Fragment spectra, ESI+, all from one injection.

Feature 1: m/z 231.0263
86.0973|7;112.0222|67 C5H6NS+;120.0119|25 C3H6NO2S+;129.0188|4;133.0500|12;141.9784|35 C5H4NS2+ loss of C3H7NO2;143.9941|100 C5H6NS2+ loss of C3H5NO2;144.9976|4;145.9898|6;157.0500|13;
231.0263|14 C8H11N2O2S2+ precursor
Annotation: [M+H]+ of C8H10N2O2S2; a weak lead is 2-amino-3-(pyridin-2-yldisulfanyl)propanoic acid, NC(CSSc1ccccn1)C(=O)O or something close to it. RT 1.5 min.
Candidates for C8H10N2O2S2 [M+H]+, with the chance of each: 2-amino-3-(pyridin-2-yldisulfanyl)propanoic acid, NC(CSSc1ccccn1)C(=O)O, p=0.42 | not listed, p=0.58

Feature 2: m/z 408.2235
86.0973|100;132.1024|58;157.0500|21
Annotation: Small ions: 132.1024 C6H14NO2+. No formula scored well. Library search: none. RT 1.5 min.

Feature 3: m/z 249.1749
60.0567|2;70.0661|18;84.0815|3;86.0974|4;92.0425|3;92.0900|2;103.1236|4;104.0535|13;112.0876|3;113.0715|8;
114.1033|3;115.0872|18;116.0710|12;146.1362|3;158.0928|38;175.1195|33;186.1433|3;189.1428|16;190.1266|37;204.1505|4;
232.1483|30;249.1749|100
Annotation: Precursor loses NH3 to 232.1483. Small ions: 115.0872 C5H11N2O+, 114.1033 C5H12N3+, 103.1236 C5H15N2+, 84.0815 C5H10N+. No formula scored well. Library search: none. RT 1.5 min.

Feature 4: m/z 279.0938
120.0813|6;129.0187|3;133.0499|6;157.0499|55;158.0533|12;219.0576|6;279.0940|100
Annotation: Small ions: 133.0499 C5H9O4+, 129.0187 C5H5O4+, 120.0813 C8H10N+. No formula scored well. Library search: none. RT 1.5 min.

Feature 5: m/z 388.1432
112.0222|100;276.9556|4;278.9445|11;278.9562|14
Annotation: Tentative formulas, best first: C17H26NO7S+ (36% of fragment height). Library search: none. RT 1.5 min.

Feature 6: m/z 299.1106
53.8921|2;53.9542|1;67.8990|1;73.9032|2;92.0425|2;106.8539|2;114.9016|2;120.9445|2;158.8299|2;211.0587|11 C8H12NaO5+ loss of C4H8O2;
225.0739|3 C9H14NaO5+ loss of C3H6O2;260.9636|2;271.0791|8 C10H16NaO7+ loss of C2H4;299.1110|100 C12H20NaO7+ precursor
Annotation: [M+Na]+ of C12H20O7; best candidate, uncertain: Triethyl citrate, CCOC(=O)CC(O)(CC(=O)OCC)C(=O)OCC. This scan alone may not settle the call. RT 2.0 min.
Candidates for C12H20O7 [M+Na]+, with the chance of each: Triethyl citrate, CCOC(=O)CC(O)(CC(=O)OCC)C(=O)OCC, p=0.68 | CCOC(=O)C(O)C1CCC(C(O)C(=O)OCC)O1, p=0.04 | not listed, p=0.28

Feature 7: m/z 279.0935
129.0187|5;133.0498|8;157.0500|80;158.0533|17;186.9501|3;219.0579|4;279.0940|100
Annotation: Tentative composition C18H16OP+. RT 2.1 min.

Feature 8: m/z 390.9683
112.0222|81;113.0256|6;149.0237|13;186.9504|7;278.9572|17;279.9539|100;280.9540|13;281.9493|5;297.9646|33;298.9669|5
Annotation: Likely inorganic or metal-containing ion. RT 2.1 min.

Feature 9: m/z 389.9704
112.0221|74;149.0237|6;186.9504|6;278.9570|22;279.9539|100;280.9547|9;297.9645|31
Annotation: Likely inorganic or metal-containing ion. RT 2.1 min.

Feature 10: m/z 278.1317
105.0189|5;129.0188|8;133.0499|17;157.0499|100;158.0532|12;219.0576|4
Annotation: [M+H]+ of C12H20O7; best candidate, uncertain: Triethyl citrate, CCOC(=O)CC(O)(CC(=O)OCC)C(=O)OCC. The selected precursor is its M+1 isotope peak. RT 2.2 min.

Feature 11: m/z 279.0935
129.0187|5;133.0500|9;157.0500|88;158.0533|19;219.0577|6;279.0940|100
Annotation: Tentative composition C18H16OP+. Some main peaks are unassigned, so the spectrum may be mixed. RT 2.4 min.

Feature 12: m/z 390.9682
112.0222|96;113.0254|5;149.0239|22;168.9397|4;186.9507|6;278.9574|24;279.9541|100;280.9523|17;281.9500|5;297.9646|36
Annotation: Likely inorganic or metal-containing ion. RT 2.4 min.

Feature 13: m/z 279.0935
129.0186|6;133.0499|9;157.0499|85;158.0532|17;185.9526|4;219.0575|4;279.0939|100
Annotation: Tentative composition C18H16OP+. Some main peaks are unassigned, so the spectrum may be mixed. RT 2.8 min.

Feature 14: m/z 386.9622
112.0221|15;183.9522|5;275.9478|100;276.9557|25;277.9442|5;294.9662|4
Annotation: Likely inorganic or metal-containing ion. RT 3.3 min.

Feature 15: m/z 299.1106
58.9369|1;78.9037|1;78.9860|1;86.9739|1;99.9408|1;119.9324|1;187.0332|2;196.9684|1;211.0584|12 C8H12NaO5+ loss of C4H8O2;225.0736|2 C9H14NaO5+ loss of C3H6O2;
271.0788|9 C10H16NaO7+ loss of C2H4;295.0738|1;299.1107|100 C12H20NaO7+ precursor
Annotation: [M+Na]+ of C12H20O7; best candidate, uncertain: Triethyl citrate, CCOC(=O)CC(O)(CC(=O)OCC)C(=O)OCC. Likely class: Carboxylic acids and derivatives. This scan alone may not settle the call. RT 3.3 min.
Candidates for C12H20O7 [M+Na]+, with the chance of each: Triethyl citrate, CCOC(=O)CC(O)(CC(=O)OCC)C(=O)OCC, p=0.57 | not listed, p=0.43

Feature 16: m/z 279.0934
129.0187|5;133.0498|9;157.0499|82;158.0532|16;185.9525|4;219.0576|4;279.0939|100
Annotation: Tentative composition C18H16OP+. RT 3.3 min.

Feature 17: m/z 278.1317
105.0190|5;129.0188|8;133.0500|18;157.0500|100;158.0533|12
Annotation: [M+H]+ of C12H20O7; best candidate, uncertain: Triethyl citrate, CCOC(=O)CC(O)(CC(=O)OCC)C(=O)OCC. The selected precursor is its M+1 isotope peak. RT 3.5 min.

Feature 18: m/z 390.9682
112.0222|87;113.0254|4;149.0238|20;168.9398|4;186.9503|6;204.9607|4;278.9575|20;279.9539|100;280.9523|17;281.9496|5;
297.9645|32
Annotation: Likely inorganic or metal-containing ion. RT 3.5 min.

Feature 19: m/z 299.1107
88.9543|1;92.0433|2;109.0600|1;131.0999|1;135.9264|2;164.1066|1;203.9577|1;210.0648|1;211.0589|13 C8H12NaO5+ loss of C4H8O2;225.0740|3 C9H14NaO5+ loss of C3H6O2;
234.9215|1;259.2928|1;271.0797|10 C10H16NaO7+ loss of C2H4;299.1109|100 C12H20NaO7+ precursor
Annotation: [M+Na]+ of C12H20O7; best candidate, uncertain: Triethyl citrate, CCOC(=O)CC(O)(CC(=O)OCC)C(=O)OCC. Likely class: Carboxylic acids and derivatives. This scan alone may not settle the call. RT 4.1 min.
Candidates for C12H20O7 [M+Na]+, with the chance of each: Triethyl citrate, CCOC(=O)CC(O)(CC(=O)OCC)C(=O)OCC, p=0.52 | not listed, p=0.48

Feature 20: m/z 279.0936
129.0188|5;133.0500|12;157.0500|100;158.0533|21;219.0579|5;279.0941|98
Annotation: Tentative composition C18H16OP+. Some main peaks are unassigned, so the spectrum may be mixed. RT 4.3 min.

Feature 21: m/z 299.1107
62.0542|2;92.0429|2;141.1743|1;145.1846|2;211.0583|13 C8H12NaO5+ loss of C4H8O2;225.0742|3 C9H14NaO5+ loss of C3H6O2;271.0797|4 C10H16NaO7+ loss of C2H4;299.1108|100 C12H20NaO7+ precursor
Annotation: [M+Na]+ of C12H20O7, probably Triethyl citrate, CCOC(=O)CC(O)(CC(=O)OCC)C(=O)OCC. Likely class: Carboxylic acids and derivatives. RT 4.8 min.
Candidates for C12H20O7 [M+Na]+, with the chance of each: Triethyl citrate, CCOC(=O)CC(O)(CC(=O)OCC)C(=O)OCC, p=0.90 | not listed, p=0.10

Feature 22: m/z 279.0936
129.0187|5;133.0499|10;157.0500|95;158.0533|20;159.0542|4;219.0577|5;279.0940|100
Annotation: Tentative composition C18H16OP+. Some main peaks are unassigned, so the spectrum may be mixed. RT 4.8 min.

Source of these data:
Species: Homo sapiens
Instrument: Q Exactive
Run details: time: 24 h; material: cultured cells
Study: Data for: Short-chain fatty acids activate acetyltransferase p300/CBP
